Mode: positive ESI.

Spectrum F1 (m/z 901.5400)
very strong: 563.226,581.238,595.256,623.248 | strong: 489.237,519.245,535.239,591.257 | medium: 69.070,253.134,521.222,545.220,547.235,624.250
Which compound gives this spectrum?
Fragments with one fitting formula: 69.070 C5H9+. Eluted at 10.5 min.

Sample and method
Organism or sample type: Euphorbiaceae
Acquired on: Q-Exactive Plus
Preparation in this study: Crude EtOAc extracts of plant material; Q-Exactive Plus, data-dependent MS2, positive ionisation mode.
Material: plant crude extract
Setting: New Caledonia
Extract: ethyl acetate
Method: Q-Exactive Plus, ddMS2, positive mode
Study: New Caledonian Euphorbiaceae part1
